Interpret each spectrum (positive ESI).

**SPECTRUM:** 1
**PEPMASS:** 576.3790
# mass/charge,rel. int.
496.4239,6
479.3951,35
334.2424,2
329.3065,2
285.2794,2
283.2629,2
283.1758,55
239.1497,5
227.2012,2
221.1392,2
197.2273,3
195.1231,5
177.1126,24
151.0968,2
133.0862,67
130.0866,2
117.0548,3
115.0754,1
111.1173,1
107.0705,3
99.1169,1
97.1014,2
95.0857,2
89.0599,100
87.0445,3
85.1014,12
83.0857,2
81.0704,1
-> Tentatively CCCCCCCCCCCCCCOCCOCCOCCOCCOCCOCCOS(=O)(=O)O or a related isomer (C26H54O10S, [M+NH4]+). Confidence 0.53. RT 13.0 min.
Peak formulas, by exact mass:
  479.3951: C26H55O7+ (H3NO3S lost)
  283.1758: C12H27O7+
  239.1497: C10H23O6+
  195.1231: C8H19O5+
  177.1126: C8H17O4+
  89.0599: C4H9O2+
  85.1014: C6H13+
Structure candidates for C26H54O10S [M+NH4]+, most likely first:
  53% CCCCCCCCCCCCCCOCCOCCOCCOCCOCCOCCOS(=O)(=O)O
  47% not listed

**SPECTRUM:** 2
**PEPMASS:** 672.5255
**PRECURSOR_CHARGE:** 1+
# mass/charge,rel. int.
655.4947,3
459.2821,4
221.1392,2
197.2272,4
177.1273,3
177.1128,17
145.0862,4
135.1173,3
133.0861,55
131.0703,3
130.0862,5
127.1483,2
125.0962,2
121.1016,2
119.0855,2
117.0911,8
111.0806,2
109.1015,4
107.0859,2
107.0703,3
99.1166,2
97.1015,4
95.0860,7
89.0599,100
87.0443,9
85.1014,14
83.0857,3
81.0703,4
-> Likely formula C34H70O11 ([M+NH4]+, ion C34H74NO11+). Confidence 0.88. RT 13.0 min.
Peak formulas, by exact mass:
  459.2821: C20H43O11+
  197.2272: C14H29+
  177.1128: C8H17O4+
  145.0862: C7H13O3+
  117.0911: C6H13O2+
  97.1015: C7H13+
  95.0860: C7H11+
  89.0599: C4H9O2+
  87.0443: C4H7O2+
  85.1014: C6H13+
  81.0703: C6H9+
Structure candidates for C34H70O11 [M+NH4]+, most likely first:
  28% CCCCCCCCCCCCCCOCCOCCOCCOCCOCCOCCOCCOCCOCCOCCO
  5% CCCCCCCCCCCCC(C)OCCOCCOCCOCCOCCOCCOCCOCCOCCOCCO (in silico)
  67% not listed

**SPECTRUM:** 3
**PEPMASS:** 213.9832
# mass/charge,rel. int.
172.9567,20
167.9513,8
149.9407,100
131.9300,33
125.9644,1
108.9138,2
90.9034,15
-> Likely inorganic or metal-containing ion. Confidence 0.80. RT 13.2 min.

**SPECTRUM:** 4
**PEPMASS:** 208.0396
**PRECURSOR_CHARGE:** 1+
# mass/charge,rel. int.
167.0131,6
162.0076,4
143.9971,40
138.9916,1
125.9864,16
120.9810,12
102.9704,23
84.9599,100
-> Probably not a sample metabolite as such: calcium adduct ion, CaC7H10N3O2+. Confidence 0.80. RT 13.2 min.

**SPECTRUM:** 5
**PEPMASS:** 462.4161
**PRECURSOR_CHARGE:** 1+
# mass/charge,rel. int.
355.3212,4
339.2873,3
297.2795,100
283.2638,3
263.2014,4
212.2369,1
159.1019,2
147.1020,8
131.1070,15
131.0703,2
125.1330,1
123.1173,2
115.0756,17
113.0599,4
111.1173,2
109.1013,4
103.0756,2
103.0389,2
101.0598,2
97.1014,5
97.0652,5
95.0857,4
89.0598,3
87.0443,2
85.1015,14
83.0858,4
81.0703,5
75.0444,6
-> Best ion formula, uncertain: C26H56NO5+. This scan alone may not settle the call. Some main peaks are unassigned, so the spectrum may be mixed. RT 13.1 min.

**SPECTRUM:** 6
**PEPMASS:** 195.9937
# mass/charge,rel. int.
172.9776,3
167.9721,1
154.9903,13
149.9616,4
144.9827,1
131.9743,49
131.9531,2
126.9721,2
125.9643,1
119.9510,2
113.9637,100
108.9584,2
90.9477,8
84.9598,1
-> Likely inorganic or metal-containing ion. Confidence 0.80. RT 13.2 min.

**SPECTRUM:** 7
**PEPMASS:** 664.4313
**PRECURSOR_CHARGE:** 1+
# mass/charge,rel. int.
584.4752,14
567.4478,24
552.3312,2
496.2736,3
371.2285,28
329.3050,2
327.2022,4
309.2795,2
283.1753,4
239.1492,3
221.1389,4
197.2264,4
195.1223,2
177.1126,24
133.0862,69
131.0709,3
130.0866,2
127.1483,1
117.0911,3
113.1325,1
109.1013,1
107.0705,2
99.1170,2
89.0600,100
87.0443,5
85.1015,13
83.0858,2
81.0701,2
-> Tentatively CCCCCCCCCCCCCCOCCOCCOCCOCCOCCOCCOCCOCCOS(=O)(=O)O or a related isomer (C30H62O12S, [M+NH4]+). Confidence 0.69. RT 13.0 min.
Peak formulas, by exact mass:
  567.4478: C30H63O9+ (H3NO3S lost)
  371.2285: C16H35O9+
  327.2022: C14H31O8+
  221.1389: C10H21O5+
  197.2264: C14H29+
  177.1126: C8H17O4+
  89.0600: C4H9O2+
  87.0443: C4H7O2+
  85.1015: C6H13+
Structure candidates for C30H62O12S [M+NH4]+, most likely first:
  69% CCCCCCCCCCCCCCOCCOCCOCCOCCOCCOCCOCCOCCOS(=O)(=O)O
  31% not listed

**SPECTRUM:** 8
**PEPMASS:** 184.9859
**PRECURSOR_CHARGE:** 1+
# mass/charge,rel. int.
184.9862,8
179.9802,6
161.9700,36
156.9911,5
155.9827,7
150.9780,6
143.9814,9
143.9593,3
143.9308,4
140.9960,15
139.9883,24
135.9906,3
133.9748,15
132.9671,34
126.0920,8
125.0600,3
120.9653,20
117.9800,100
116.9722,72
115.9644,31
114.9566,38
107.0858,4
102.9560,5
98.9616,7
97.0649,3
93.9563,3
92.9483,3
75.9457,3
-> Likely inorganic or metal-containing ion. Confidence 0.80. RT 13.0 min.

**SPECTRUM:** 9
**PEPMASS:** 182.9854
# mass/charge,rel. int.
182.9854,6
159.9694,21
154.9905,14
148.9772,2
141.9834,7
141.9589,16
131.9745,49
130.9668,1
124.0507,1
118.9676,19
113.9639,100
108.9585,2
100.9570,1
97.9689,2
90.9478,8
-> Likely inorganic or metal-containing ion. Confidence 0.80. RT 13.1 min.

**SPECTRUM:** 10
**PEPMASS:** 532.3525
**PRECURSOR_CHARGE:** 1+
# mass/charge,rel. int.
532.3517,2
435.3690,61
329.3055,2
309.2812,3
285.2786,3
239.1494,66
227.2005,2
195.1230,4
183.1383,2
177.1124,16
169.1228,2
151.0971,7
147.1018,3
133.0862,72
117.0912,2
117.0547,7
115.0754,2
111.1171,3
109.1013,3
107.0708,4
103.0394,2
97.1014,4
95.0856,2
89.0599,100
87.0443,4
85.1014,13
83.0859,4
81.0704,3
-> Tentatively CCCCCCCCCCCCCCOCCOCCOCCOCCOCCOS(=O)(=O)O or a related isomer (C24H50O9S, [M+NH4]+). Likely class: Organic sulfuric acids and derivatives. Confidence 0.56. RT 13.0 min.
Peak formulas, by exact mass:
  532.3517: precursor
  435.3690: C24H51O6+ (H3NO3S lost)
  239.1494: C10H23O6+
  195.1230: C8H19O5+
  177.1124: C8H17O4+
  151.0971: C6H15O4+
  117.0547: C5H9O3+
  89.0599: C4H9O2+
  87.0443: C4H7O2+
  85.1014: C6H13+
Structure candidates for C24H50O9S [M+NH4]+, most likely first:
  56% CCCCCCCCCCCCCCOCCOCCOCCOCCOCCOS(=O)(=O)O
  44% not listed

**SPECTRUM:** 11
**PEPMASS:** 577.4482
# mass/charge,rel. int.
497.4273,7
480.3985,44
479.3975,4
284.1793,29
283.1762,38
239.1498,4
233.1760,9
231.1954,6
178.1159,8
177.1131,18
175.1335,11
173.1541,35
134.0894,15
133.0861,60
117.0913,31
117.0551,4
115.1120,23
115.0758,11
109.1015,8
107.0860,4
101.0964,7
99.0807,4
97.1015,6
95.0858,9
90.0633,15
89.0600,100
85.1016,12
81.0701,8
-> Low-mass fragments fit 173.1541 C10H21O2+, 117.0913 C6H13O2+, 115.1120 C7H15O+, 115.0758 C6H11O2+, 109.1015 C8H13+, 101.0964 C6H13O+, 97.1015 C7H13+, 95.0858 C7H11+, 89.0600 C4H9O2+, 85.1016 C6H13+, 81.0701 C6H9+. Commonly read as 89.0600 (polyethylene glycol unit), though other structures fit. RT 13.0 min.

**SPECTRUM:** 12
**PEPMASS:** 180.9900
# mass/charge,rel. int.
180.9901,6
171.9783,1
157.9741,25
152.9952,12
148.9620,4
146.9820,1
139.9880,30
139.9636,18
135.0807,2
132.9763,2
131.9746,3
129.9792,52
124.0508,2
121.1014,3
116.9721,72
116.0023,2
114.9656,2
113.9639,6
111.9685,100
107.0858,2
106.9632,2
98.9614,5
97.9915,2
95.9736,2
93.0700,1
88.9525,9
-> Likely inorganic or metal-containing ion. Confidence 0.80. RT 13.2 min.

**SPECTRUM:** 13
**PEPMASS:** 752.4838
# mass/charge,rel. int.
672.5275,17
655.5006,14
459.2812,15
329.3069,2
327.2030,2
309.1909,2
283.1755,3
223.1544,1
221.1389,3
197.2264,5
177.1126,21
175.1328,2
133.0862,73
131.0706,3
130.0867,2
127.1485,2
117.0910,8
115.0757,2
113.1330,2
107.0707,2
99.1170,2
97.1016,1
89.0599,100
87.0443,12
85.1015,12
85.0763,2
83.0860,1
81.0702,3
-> Tentatively CCCCCCCCCCCCCCOCCOCCOCCOCCOCCOCCOCCOCCOCCOCCOS(=O)(=O)O or a related isomer (C34H70O14S, [M+NH4]+). Confidence 0.57. RT 13.0 min.
Peak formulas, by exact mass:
  655.5006: C34H71O11+ (H3NO3S lost)
  459.2812: C20H43O11+
  197.2264: C14H29+
  177.1126: C8H17O4+
  117.0910: C6H13O2+
  89.0599: C4H9O2+
  87.0443: C4H7O2+
  85.1015: C6H13+
Structure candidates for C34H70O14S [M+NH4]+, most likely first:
  57% CCCCCCCCCCCCCCOCCOCCOCCOCCOCCOCCOCCOCCOCCOCCOS(=O)(=O)O
  43% not listed

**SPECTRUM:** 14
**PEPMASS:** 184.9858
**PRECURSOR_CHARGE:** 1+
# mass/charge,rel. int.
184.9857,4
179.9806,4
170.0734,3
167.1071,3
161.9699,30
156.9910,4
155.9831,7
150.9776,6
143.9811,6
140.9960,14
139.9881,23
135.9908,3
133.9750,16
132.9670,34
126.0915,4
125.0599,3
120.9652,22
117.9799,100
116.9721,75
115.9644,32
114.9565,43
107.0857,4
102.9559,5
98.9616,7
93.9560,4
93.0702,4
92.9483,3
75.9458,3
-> Likely inorganic or metal-containing ion. Confidence 0.80. RT 13.1 min.

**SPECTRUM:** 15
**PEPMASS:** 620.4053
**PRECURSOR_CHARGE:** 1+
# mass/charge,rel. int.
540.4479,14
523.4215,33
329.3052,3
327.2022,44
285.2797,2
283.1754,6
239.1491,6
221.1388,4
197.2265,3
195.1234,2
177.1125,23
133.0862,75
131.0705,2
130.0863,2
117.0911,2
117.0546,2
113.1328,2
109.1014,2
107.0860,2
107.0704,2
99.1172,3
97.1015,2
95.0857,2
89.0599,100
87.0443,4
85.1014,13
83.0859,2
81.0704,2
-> Likely CCCCCCCCCCCCCCOCCOCCOCCOCCOCCOCCOCCOS(=O)(=O)O or a close isomer (C28H58O11S, [M+NH4]+). Confidence 0.71. RT 13.0 min.
Peak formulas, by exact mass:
  523.4215: C28H59O8+ (H3NO3S lost)
  327.2022: C14H31O8+
  283.1754: C12H27O7+
  239.1491: C10H23O6+
  221.1388: C10H21O5+
  177.1125: C8H17O4+
  89.0599: C4H9O2+
  87.0443: C4H7O2+
  85.1014: C6H13+
Structure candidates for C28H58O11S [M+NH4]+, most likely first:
  71% CCCCCCCCCCCCCCOCCOCCOCCOCCOCCOCCOCCOS(=O)(=O)O
  29% not listed

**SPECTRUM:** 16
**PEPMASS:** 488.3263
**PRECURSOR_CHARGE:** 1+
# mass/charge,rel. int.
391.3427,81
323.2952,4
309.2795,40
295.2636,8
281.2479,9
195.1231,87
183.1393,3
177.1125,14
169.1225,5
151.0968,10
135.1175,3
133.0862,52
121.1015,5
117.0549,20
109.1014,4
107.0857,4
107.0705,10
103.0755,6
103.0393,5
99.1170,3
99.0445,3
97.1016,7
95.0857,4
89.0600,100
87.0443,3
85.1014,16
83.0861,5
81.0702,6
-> Likely CCCCCCCCCCCCCCOCCOCCOCCOCCOS(=O)(=O)O or a close isomer (C22H46O8S, [M+NH4]+). Confidence 0.72. RT 12.9 min.
Peak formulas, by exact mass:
  391.3427: C22H47O5+ (H3NO3S lost)
  323.2952: C21H39O2+
  309.2795: C20H37O2+
  295.2636: C19H35O2+
  195.1231: C8H19O5+
  177.1125: C8H17O4+
  169.1225: C10H17O2+
  151.0968: C6H15O4+
  121.1015: C9H13+
  117.0549: C5H9O3+
  109.1014: C8H13+
  107.0857: C8H11+
  107.0705: C4H11O3+
  103.0755: C5H11O2+
  103.0393: C4H7O3+
  97.1016: C7H13+
  95.0857: C7H11+
  89.0600: C4H9O2+
  85.1014: C6H13+
  83.0861: C6H11+
  81.0702: C6H9+
Structure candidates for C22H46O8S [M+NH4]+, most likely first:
  72% CCCCCCCCCCCCCCOCCOCCOCCOCCOS(=O)(=O)O
  28% not listed

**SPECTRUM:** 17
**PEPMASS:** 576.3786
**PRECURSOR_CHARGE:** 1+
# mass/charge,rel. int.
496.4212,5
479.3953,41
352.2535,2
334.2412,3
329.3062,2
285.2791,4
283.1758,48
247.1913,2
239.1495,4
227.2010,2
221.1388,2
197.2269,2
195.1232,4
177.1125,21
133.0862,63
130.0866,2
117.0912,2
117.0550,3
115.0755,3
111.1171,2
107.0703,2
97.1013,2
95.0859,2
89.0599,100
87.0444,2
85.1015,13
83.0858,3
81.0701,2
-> Tentatively CCCCCCCCCCCCCCOCCOCCOCCOCCOCCOCCOS(=O)(=O)O or a related isomer (C26H54O10S, [M+NH4]+). Likely class: Organic sulfuric acids and derivatives. Confidence 0.53. RT 13.1 min.
Peak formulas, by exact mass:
  479.3953: C26H55O7+ (H3NO3S lost)
  283.1758: C12H27O7+
  239.1495: C10H23O6+
  195.1232: C8H19O5+
  177.1125: C8H17O4+
  89.0599: C4H9O2+
  85.1015: C6H13+
Structure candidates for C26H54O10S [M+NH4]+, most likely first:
  53% CCCCCCCCCCCCCCOCCOCCOCCOCCOCCOCCOS(=O)(=O)O
  47% not listed

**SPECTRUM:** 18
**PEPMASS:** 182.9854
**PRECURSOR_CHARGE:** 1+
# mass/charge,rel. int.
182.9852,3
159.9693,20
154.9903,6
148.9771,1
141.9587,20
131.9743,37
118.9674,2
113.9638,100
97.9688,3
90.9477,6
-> Likely inorganic or metal-containing ion. Confidence 0.80. RT 13.2 min.

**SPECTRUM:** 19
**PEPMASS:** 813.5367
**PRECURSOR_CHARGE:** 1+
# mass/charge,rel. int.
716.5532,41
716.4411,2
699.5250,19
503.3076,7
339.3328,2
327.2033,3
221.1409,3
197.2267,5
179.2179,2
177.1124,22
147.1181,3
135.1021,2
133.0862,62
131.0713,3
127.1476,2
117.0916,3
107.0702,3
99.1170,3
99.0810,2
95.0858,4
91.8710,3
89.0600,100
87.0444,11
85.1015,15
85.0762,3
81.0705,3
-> Low-mass fragments fit 89.0600 C4H9O2+, 87.0444 C4H7O2+, 85.1015 C6H13+. Commonly read as 89.0600 (polyethylene glycol unit), though other structures fit. RT 13.0 min.

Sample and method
Source given for the study: environmental samples
MS platform: Q Exactive
Run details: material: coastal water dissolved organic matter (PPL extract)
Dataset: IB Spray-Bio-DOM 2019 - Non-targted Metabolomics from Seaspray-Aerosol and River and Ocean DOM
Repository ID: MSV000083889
